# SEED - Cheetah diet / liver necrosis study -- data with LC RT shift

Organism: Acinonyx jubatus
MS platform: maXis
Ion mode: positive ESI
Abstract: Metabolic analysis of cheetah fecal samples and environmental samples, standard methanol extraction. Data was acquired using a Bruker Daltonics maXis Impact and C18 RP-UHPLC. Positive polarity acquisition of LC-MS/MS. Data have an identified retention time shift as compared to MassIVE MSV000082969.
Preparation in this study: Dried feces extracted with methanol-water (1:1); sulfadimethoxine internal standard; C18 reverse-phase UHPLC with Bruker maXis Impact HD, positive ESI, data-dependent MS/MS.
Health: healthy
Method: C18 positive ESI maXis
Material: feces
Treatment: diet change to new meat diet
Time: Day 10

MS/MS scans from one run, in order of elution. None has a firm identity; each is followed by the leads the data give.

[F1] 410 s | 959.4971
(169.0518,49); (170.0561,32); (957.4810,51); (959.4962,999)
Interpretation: Composition C49H76NaO17+; not identified further. This ion alone may not settle the call.

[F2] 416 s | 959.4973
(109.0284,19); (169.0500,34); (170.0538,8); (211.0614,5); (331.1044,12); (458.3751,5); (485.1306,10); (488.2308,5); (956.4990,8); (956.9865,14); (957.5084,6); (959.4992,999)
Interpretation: Likely formula C49H76O17 ([M+Na]+, ion C49H76NaO17+). Class: Prenol lipids. This ion alone may not settle the call.
Peak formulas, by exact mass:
109.0284: C6H5O2+
169.0500: C8H9O4+
211.0614: C10H11O5+
331.1044: C14H19O9+
959.4992: precursor

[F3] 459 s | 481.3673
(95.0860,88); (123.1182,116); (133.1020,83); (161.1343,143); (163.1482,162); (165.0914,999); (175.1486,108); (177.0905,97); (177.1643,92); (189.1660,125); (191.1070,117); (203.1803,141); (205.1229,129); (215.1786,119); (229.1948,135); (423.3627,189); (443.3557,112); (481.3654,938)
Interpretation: Tentative composition C30H50NaO3+. A better scan would help confirm this.
Peak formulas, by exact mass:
95.0860: C7H11+
123.1182: C9H15+
133.1020: C10H13+
163.1482: C12H19+
165.0914: C10H13O2+
175.1486: C13H19+
177.1643: C13H21+
191.1070: C12H15O2+
203.1803: C15H23+
205.1229: C13H17O2+
229.1948: C17H25+
481.3654: precursor

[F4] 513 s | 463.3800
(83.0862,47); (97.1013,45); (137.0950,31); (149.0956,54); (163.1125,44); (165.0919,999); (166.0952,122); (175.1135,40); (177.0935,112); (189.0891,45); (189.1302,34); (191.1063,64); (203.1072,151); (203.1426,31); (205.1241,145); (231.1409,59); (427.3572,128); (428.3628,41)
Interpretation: Tentative composition C29H51O4+. This ion alone may not settle the call.
Peak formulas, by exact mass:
83.0862: C6H11+
97.1013: C7H13+
149.0956: C10H13O+
163.1125: C11H15O+
165.0919: C10H13O2+
191.1063: C12H15O2+
203.1072: C13H15O2+
427.3572: C29H47O2+

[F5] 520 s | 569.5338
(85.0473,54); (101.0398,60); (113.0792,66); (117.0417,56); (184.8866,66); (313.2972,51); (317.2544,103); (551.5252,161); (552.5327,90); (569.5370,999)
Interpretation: Reads as inorganic or metal-containing ion. A better scan would help confirm this.

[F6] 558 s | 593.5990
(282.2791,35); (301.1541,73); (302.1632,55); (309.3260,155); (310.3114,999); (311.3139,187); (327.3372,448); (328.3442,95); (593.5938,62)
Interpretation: [M+H]+ of C38H76N2O2; probably CCCCCCCCCCCCCCCCCC(=O)NCCNC(=O)CCCCCCCCCCCCCCCCC or a near isomer. Class: Fatty Acyls.
Peak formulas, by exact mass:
309.3260: C20H41N2+
310.3114: C20H40NO+
327.3372: C20H43N2O+
593.5938: precursor
Chance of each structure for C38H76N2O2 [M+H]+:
CCCCCCCCCCCCCCCCCC(=O)NCCNC(=O)CCCCCCCCCCCCCCCCC: 0.75
other: 0.25

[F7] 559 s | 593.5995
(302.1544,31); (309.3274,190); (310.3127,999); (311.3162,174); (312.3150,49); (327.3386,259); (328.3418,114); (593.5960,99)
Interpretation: [M+H]+ of C38H76N2O2; probably CCCCCCCCCCCCCCCCCC(=O)NCCNC(=O)CCCCCCCCCCCCCCCCC or a near isomer.
Peak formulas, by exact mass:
309.3274: C20H41N2+
310.3127: C20H40NO+
327.3386: C20H43N2O+
593.5960: precursor
Chance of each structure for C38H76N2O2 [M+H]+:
CCCCCCCCCCCCCCCCCC(=O)NCCNC(=O)CCCCCCCCCCCCCCCCC: 0.75
other: 0.25

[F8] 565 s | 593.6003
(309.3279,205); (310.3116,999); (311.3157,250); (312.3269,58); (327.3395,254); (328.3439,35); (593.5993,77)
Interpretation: [M+H]+ of C38H76N2O2; probably CCCCCCCCCCCCCCCCCC(=O)NCCNC(=O)CCCCCCCCCCCCCCCCC or a near isomer. Class: Fatty Acyls.
Peak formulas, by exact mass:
309.3279: C20H41N2+
310.3116: C20H40NO+
312.3269: C20H42NO+
593.5993: precursor
Chance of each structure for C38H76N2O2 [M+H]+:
CCCCCCCCCCCCCCCCCC(=O)NCCNC(=O)CCCCCCCCCCCCCCCCC: 0.75
other: 0.25

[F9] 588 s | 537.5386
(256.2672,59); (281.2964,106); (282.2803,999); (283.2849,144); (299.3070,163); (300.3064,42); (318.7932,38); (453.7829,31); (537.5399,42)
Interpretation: Tentatively N-[2-(hexadecanoylamino)ethyl]hexadecanamide, CCCCCCCCCCCCCCCC(=O)NCCNC(=O)CCCCCCCCCCCCCCC or a related isomer (C34H68N2O2, [M+H]+). Class: Fatty Acyls.
Peak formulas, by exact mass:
281.2964: C18H37N2+
282.2803: C18H36NO+
299.3070: C18H39N2O+
537.5399: precursor
Chance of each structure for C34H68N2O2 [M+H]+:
N-[2-(hexadecanoylamino)ethyl]hexadecanamide, CCCCCCCCCCCCCCCC(=O)NCCNC(=O)CCCCCCCCCCCCCCC: 0.68
other: 0.32

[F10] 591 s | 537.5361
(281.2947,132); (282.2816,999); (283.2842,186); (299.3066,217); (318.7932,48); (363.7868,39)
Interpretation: Composition C34H69N2O2+; not identified further. A better scan would help confirm this.

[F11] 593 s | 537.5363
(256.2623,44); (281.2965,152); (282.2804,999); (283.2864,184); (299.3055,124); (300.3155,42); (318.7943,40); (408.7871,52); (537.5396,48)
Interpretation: Tentatively N-[2-(hexadecanoylamino)ethyl]hexadecanamide, CCCCCCCCCCCCCCCC(=O)NCCNC(=O)CCCCCCCCCCCCCCC or a related isomer (C34H68N2O2, [M+H]+). Class: Fatty Acyls.
Peak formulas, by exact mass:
281.2965: C18H37N2+
282.2804: C18H36NO+
299.3055: C18H39N2O+
537.5396: precursor
Chance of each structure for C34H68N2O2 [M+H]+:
N-[2-(hexadecanoylamino)ethyl]hexadecanamide, CCCCCCCCCCCCCCCC(=O)NCCNC(=O)CCCCCCCCCCCCCCC: 0.67
other: 0.33

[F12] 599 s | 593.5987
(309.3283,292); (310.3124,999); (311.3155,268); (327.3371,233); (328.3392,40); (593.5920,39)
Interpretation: [M+H]+ of C38H76N2O2; probably CCCCCCCCCCCCCCCCCC(=O)NCCNC(=O)CCCCCCCCCCCCCCCCC or a near isomer. Class: Fatty Acyls.
Peak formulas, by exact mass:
309.3283: C20H41N2+
310.3124: C20H40NO+
327.3371: C20H43N2O+
Chance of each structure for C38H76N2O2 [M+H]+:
CCCCCCCCCCCCCCCCCC(=O)NCCNC(=O)CCCCCCCCCCCCCCCCC: 0.75
other: 0.25

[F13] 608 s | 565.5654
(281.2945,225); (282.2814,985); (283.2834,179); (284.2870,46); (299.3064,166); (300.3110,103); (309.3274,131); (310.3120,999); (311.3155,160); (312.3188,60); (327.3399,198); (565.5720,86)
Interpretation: Tentative composition C36H73N2O2+. The call may need more than this one scan.

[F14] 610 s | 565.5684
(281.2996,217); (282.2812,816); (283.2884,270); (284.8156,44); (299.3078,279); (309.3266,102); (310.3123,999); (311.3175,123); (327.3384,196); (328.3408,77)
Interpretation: [M+H]+ of C36H72N2O2; probably N-[2-(hexadecanoylamino)ethyl]octadecanamide, CCCCCCCCCCCCCCCCCC(=O)NCCNC(=O)CCCCCCCCCCCCCCC or a near isomer.
Peak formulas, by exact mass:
299.3078: C18H39N2O+
309.3266: C20H41N2+
310.3123: C20H40NO+
327.3384: C20H43N2O+
Chance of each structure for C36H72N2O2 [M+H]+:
N-[2-(hexadecanoylamino)ethyl]octadecanamide, CCCCCCCCCCCCCCCCCC(=O)NCCNC(=O)CCCCCCCCCCCCCCC: 0.73
other: 0.27

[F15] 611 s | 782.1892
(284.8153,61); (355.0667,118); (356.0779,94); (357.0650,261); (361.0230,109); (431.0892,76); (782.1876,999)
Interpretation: Tentatively Fast green FCF, CCN(Cc1cccc(S(=O)(=O)O)c1)c1ccc(C(=C2C=CC(=[N+](CC)Cc3cccc(S(=O)(=O)O)c3)C=C2)c2ccc(O)cc2S(=O)(=O)[O-])cc1 or a related isomer (C37H36N2O10S3, [M+NH4]+).
Peak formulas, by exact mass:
357.0650: C15H17O8S+
361.0230: C13H13O10S+
782.1876: precursor
Chance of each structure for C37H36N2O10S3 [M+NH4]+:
Fast green FCF, CCN(Cc1cccc(S(=O)(=O)O)c1)c1ccc(C(=C2C=CC(=[N+](CC)Cc3cccc(S(=O)(=O)O)c3)C=C2)c2ccc(O)cc2S(=O)(=O)[O-])cc1: 0.50
other: 0.50

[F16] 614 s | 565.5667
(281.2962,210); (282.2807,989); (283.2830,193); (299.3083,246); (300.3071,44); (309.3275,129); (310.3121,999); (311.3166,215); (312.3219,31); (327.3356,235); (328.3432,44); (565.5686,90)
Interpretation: [M+H]+ of C36H72N2O2; probably N-[2-(hexadecanoylamino)ethyl]octadecanamide, CCCCCCCCCCCCCCCCCC(=O)NCCNC(=O)CCCCCCCCCCCCCCC or a near isomer. Class: Fatty Acyls.
Peak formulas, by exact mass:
281.2962: C18H37N2+
282.2807: C18H36NO+
309.3275: C20H41N2+
310.3121: C20H40NO+
565.5686: precursor
Chance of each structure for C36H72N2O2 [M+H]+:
N-[2-(hexadecanoylamino)ethyl]octadecanamide, CCCCCCCCCCCCCCCCCC(=O)NCCNC(=O)CCCCCCCCCCCCCCC: 0.73
other: 0.27

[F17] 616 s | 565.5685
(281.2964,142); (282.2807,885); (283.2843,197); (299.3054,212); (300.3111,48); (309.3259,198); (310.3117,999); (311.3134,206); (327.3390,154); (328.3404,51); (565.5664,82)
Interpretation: [M+H]+ of C36H72N2O2; probably N-[2-(hexadecanoylamino)ethyl]octadecanamide, CCCCCCCCCCCCCCCCCC(=O)NCCNC(=O)CCCCCCCCCCCCCCC or a near isomer. Class: Fatty Acyls.
Peak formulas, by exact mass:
281.2964: C18H37N2+
282.2807: C18H36NO+
299.3054: C18H39N2O+
310.3117: C20H40NO+
327.3390: C20H43N2O+
565.5664: precursor
Chance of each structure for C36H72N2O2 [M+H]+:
N-[2-(hexadecanoylamino)ethyl]octadecanamide, CCCCCCCCCCCCCCCCCC(=O)NCCNC(=O)CCCCCCCCCCCCCCC: 0.73
other: 0.27

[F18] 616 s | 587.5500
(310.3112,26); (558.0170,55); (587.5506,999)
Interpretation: Composition C36H72N2NaO2+; not identified further. This ion alone may not settle the call.

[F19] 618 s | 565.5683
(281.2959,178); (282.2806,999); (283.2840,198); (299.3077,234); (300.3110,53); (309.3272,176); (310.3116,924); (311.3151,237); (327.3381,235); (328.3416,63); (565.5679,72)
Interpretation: [M+H]+ of C36H72N2O2; probably N-[2-(hexadecanoylamino)ethyl]octadecanamide, CCCCCCCCCCCCCCCCCC(=O)NCCNC(=O)CCCCCCCCCCCCCCC or a near isomer. Class: Fatty Acyls.
Peak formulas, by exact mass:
281.2959: C18H37N2+
282.2806: C18H36NO+
299.3077: C18H39N2O+
309.3272: C20H41N2+
310.3116: C20H40NO+
327.3381: C20H43N2O+
565.5679: precursor
Chance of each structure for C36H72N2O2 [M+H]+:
N-[2-(hexadecanoylamino)ethyl]octadecanamide, CCCCCCCCCCCCCCCCCC(=O)NCCNC(=O)CCCCCCCCCCCCCCC: 0.73
other: 0.27

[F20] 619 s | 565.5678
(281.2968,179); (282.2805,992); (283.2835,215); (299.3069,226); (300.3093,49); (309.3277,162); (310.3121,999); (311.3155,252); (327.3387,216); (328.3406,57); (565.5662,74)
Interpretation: [M+H]+ of C36H72N2O2; probably N-[2-(hexadecanoylamino)ethyl]octadecanamide, CCCCCCCCCCCCCCCCCC(=O)NCCNC(=O)CCCCCCCCCCCCCCC or a near isomer. Class: Fatty Acyls.
Peak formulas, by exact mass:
281.2968: C18H37N2+
282.2805: C18H36NO+
299.3069: C18H39N2O+
309.3277: C20H41N2+
310.3121: C20H40NO+
327.3387: C20H43N2O+
565.5662: precursor
Chance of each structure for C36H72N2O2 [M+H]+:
N-[2-(hexadecanoylamino)ethyl]octadecanamide, CCCCCCCCCCCCCCCCCC(=O)NCCNC(=O)CCCCCCCCCCCCCCC: 0.73
other: 0.27

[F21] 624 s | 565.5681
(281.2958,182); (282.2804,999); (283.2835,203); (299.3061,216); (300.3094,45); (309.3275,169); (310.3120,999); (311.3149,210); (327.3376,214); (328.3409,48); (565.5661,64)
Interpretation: [M+H]+ of C36H72N2O2; probably N-[2-(hexadecanoylamino)ethyl]octadecanamide, CCCCCCCCCCCCCCCCCC(=O)NCCNC(=O)CCCCCCCCCCCCCCC or a near isomer.
Peak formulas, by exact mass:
281.2958: C18H37N2+
282.2804: C18H36NO+
299.3061: C18H39N2O+
309.3275: C20H41N2+
310.3120: C20H40NO+
327.3376: C20H43N2O+
565.5661: precursor
Chance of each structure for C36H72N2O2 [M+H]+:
N-[2-(hexadecanoylamino)ethyl]octadecanamide, CCCCCCCCCCCCCCCCCC(=O)NCCNC(=O)CCCCCCCCCCCCCCC: 0.73
other: 0.27

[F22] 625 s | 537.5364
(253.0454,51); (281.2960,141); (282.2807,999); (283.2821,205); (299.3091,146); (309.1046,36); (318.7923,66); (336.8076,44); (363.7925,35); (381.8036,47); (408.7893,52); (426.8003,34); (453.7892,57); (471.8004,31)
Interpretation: Tentatively N-[2-(hexadecanoylamino)ethyl]hexadecanamide, CCCCCCCCCCCCCCCC(=O)NCCNC(=O)CCCCCCCCCCCCCCC or a related isomer (C34H68N2O2, [M+H]+). Class: Fatty Acyls.
Peak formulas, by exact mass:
281.2960: C18H37N2+
282.2807: C18H36NO+
Chance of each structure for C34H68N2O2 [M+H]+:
N-[2-(hexadecanoylamino)ethyl]hexadecanamide, CCCCCCCCCCCCCCCC(=O)NCCNC(=O)CCCCCCCCCCCCCCC: 0.65
other: 0.35

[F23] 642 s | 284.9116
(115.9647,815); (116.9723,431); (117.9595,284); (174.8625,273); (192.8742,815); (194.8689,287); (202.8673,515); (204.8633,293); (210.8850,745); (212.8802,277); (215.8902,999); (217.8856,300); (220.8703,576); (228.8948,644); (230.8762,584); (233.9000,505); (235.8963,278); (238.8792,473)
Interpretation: Reads as inorganic or metal-containing ion.

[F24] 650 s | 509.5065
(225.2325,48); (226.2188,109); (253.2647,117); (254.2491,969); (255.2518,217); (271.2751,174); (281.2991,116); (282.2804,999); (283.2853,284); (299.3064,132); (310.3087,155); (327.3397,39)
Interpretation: Tentatively N-[2-(tetradecanoylamino)ethyl]hexadecanamide, CCCCCCCCCCCCCCCC(=O)NCCNC(=O)CCCCCCCCCCCCC or a related isomer (C32H64N2O2, [M+H]+). Class: Fatty Acyls.
Peak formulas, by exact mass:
225.2325: C14H29N2+
253.2647: C16H33N2+
254.2491: C16H32NO+
271.2751: C16H35N2O+
282.2804: C18H36NO+
299.3064: C18H39N2O+
Chance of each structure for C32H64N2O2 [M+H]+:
N-[2-(tetradecanoylamino)ethyl]hexadecanamide, CCCCCCCCCCCCCCCC(=O)NCCNC(=O)CCCCCCCCCCCCC: 0.50
other: 0.50

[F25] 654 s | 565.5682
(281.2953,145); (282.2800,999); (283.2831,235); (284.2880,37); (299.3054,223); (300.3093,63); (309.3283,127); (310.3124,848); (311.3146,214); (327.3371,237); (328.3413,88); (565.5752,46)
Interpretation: [M+H]+ of C36H72N2O2; probably N-[2-(hexadecanoylamino)ethyl]octadecanamide, CCCCCCCCCCCCCCCCCC(=O)NCCNC(=O)CCCCCCCCCCCCCCC or a near isomer.
Peak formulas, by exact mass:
281.2953: C18H37N2+
282.2800: C18H36NO+
299.3054: C18H39N2O+
309.3283: C20H41N2+
310.3124: C20H40NO+
327.3371: C20H43N2O+
Chance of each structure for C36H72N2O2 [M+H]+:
N-[2-(hexadecanoylamino)ethyl]octadecanamide, CCCCCCCCCCCCCCCCCC(=O)NCCNC(=O)CCCCCCCCCCCCCCC: 0.73
other: 0.27
